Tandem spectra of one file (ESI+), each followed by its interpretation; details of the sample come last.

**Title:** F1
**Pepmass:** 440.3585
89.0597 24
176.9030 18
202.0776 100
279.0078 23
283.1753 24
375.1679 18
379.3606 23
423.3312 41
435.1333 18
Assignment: Ion formula probably C22H50NO7+. This scan alone may not settle the call. It comes off at 1599 s. Energy setting: 23.

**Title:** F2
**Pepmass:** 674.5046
88.9789 18
89.0597 34 "C4H9O2+"
91.0659 19
133.0861 45 "C6H13O3+"
177.1122 31 "C8H17O4+"
182.1885 18
189.8388 17
202.0777 100
590.0269 20
657.4791 21 "C33H69O12+"
674.5046 28 "C33H72NO12+ (precursor)"
Assignment: Ion C33H72NO12+, likely [M+NH4]+ of C33H68O12; structure open. Class: Organooxygen compounds. This scan alone may not settle the call. It comes off at 1600 s. Energy setting: 23.
Structure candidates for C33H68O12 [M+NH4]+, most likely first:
  0.46 CCCCCCCCCCCOCCOCCOCCOCCOCCOCCOCCOCCOCCOCCOCCO
  0.54 none of these

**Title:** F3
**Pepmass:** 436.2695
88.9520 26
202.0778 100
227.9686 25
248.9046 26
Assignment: Ion formula probably C24H38NO6+. It comes off at 1600 s. Energy setting: 23.

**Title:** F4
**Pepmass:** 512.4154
70.9404 23
89.0599 41 "C4H9O2+"
133.0860 35 "C6H13O3+"
177.1117 27 "C8H17O4+"
202.0780 87
214.8751 21
267.8214 17
327.2011 100 "C14H31O8+"
336.9888 20
460.2626 20
Assignment: Ion C26H58NO8+, likely [M+NH4]+ of C26H54O8; structure open. It comes off at 1600 s. Energy setting: 23.
Structure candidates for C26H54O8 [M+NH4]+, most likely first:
  0.46 Dodecylheptaglycol, CCCCCCCCCCCCOCCOCCOCCOCCOCCOCCOCCO
  0.03 CCCCCCOCCOCCOCCOCCOCCOCCOCCOCCCCCC
  0.51 none of these

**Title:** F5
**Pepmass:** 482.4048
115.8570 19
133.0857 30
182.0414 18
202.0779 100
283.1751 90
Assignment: The ion is C25H56NO7+. This scan alone may not settle the call. It comes off at 1600 s. Energy setting: 23.

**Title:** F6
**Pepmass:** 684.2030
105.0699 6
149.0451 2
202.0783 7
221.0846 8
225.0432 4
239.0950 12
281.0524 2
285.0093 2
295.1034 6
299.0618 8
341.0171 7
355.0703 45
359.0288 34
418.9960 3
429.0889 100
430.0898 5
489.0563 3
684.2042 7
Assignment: Reads as siloxane background ion. It comes off at 1601 s. Energy setting: 23.

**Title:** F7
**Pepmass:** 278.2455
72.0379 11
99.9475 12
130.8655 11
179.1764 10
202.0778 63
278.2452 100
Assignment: Ion formula probably C16H33NNaO+. This ion alone may not settle the call. It comes off at 1601 s. Energy setting: 23.

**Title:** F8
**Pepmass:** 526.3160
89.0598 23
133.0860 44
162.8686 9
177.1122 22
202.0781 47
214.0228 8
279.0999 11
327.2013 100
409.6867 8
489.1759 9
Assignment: Unknown. It comes off at 1602 s. Energy setting: 23.

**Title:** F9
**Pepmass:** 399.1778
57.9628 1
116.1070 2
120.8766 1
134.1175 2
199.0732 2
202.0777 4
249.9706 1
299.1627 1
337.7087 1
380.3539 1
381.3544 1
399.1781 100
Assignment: No confident match or formula. It comes off at 1602 s. Energy setting: 23.

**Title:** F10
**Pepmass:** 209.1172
66.8868 1
68.0169 2
85.8900 1
135.0805 89 "C9H11O+"
145.9616 1
149.0235 5
202.0780 8
203.0823 2
209.1174 100 "C12H17O3+ (precursor)"
Assignment: Ion C12H17O3+, likely [M+H]+ of C12H16O3; structure open. This scan alone may not settle the call. It comes off at 1603 s. Energy setting: 23.

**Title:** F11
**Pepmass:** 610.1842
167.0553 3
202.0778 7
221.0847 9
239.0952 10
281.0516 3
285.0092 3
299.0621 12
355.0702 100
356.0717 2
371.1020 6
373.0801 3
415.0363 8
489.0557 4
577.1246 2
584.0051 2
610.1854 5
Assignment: Reads as siloxane background ion. It comes off at 1603 s. Energy setting: 23.

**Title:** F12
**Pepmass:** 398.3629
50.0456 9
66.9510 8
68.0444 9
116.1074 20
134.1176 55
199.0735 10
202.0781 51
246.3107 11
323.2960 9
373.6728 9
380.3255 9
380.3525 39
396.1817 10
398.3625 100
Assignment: The ion is C24H48NO3+. This scan alone may not settle the call. It comes off at 1603 s. Energy setting: 23.

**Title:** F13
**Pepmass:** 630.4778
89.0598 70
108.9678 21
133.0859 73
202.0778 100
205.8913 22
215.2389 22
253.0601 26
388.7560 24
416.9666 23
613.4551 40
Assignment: The ion is C31H68NO11+. This scan alone may not settle the call. It comes off at 1606 s. Energy setting: 23.

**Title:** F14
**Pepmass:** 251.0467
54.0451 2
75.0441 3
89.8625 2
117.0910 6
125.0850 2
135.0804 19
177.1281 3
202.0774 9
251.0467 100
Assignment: Unassigned. It comes off at 1607 s. Energy setting: 23.

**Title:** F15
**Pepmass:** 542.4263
66.9407 17
89.0596 90 "C4H9O2+"
96.0890 18
133.0861 54 "C6H13O3+"
177.1126 45 "C8H17O4+"
199.0803 19 "C6H15O7+"
201.0502 17
202.0784 100
371.2279 25 "C16H35O9+"
525.4017 53
542.4266 26 "C27H60NO9+ (precursor)"
Assignment: The ion is C27H60NO9+. Class: Organooxygen compounds. It comes off at 1608 s. Energy setting: 23.

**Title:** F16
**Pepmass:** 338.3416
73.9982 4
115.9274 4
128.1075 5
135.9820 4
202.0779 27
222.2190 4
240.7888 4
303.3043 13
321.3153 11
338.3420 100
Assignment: The ion is C22H44NO+. This scan alone may not settle the call. It comes off at 1608 s. Energy setting: 23.

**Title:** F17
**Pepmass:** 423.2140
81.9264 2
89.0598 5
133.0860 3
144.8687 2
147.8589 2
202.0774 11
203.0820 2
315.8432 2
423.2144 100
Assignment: Ion formula probably C24H32NaO5+. This ion alone may not settle the call. It comes off at 1609 s. Energy setting: 23.

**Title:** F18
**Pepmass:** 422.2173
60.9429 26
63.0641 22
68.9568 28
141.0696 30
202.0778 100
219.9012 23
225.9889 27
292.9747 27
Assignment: Formula candidates: C22H32NO7+ (score 0.14, explains 34%). It comes off at 1610 s. Energy setting: 23.

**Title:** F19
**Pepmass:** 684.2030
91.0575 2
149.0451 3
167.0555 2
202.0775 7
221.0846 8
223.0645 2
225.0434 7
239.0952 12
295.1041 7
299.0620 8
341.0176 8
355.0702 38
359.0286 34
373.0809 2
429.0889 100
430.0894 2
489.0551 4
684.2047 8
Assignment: Reads as siloxane background ion. It comes off at 1611 s. Energy setting: 23.

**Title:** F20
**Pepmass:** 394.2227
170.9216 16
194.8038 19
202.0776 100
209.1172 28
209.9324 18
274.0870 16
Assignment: Formula candidates: C21H32NO6+ (score 0.30, explains 48%). It comes off at 1611 s. Energy setting: 23.

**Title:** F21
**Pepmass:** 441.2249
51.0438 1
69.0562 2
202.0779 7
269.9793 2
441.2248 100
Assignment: Ion formula probably C24H34NaO6+. It comes off at 1612 s. Energy setting: 23.
Structure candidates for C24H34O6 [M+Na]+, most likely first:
  0.30 COCC(Cc1ccc(OC)c(OC)c1)C(COC)Cc1ccc(OC)c(OC)c1
  0.70 none of these

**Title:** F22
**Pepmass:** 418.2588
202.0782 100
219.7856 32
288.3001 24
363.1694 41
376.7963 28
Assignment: Ion formula probably C24H36NO5+. It comes off at 1612 s. Energy setting: 23.

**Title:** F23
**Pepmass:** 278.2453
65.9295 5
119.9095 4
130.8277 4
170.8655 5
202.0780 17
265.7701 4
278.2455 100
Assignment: Ion formula probably C16H33NNaO+. This ion alone may not settle the call. It comes off at 1612 s. Energy setting: 23.

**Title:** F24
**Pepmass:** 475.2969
106.1244 6
160.2049 7
202.0671 6
202.0775 35
239.7243 6
254.7897 7
287.0527 7
299.1388 6
363.1719 100 "C20H28O4P+"
419.2335 54 "C24H36O4P+"
Assignment: Ion C28H44O4P+, likely [M+H]+ of C28H43O4P; structure open. It comes off at 1612 s. Energy setting: 23.
Structure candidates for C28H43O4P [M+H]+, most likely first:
  0.19 bis(2,4-ditert-butylphenyl) hydrogen phosphate, CC(C)(C)c1ccc(OP(=O)(O)Oc2ccc(C(C)(C)C)cc2C(C)(C)C)c(C(C)(C)C)c1
  0.08 CC(C)(C)CC(C)(C)c1ccc(OP(=O)(O)Oc2ccc(C(C)(C)CC(C)(C)C)cc2)cc1
  0.03 bis(3,5-ditert-butylphenyl) hydrogen phosphate, CC(C)(C)c1cc(OP(=O)(O)Oc2cc(C(C)(C)C)cc(C(C)(C)C)c2)cc(C(C)(C)C)c1
  0.70 none of these

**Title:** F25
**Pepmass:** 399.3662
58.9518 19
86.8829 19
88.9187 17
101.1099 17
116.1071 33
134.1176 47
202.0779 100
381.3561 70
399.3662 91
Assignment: The ion is C24H48NO3+. What was isolated is the M+1 isotope of that ion. The spectrum may be mixed. It comes off at 1612 s. Energy setting: 23.

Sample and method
Source: Homo sapiens
MS platform: Thermo Orbitrap Exploris 240
Preparation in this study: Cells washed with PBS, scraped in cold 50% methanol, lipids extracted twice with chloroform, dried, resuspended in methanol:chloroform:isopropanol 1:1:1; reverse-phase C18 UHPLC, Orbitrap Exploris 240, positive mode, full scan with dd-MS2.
Run details: time: 24 hours post infection; strain: HFF-hTERT fibroblasts; material: cultured fibroblast cells; treatment: HCMV infection (TB40/E-GFP); chromatography: Reversed phase; Phenomenex Kinetex C18 (100 x 2.1mm,2.6um)
Title: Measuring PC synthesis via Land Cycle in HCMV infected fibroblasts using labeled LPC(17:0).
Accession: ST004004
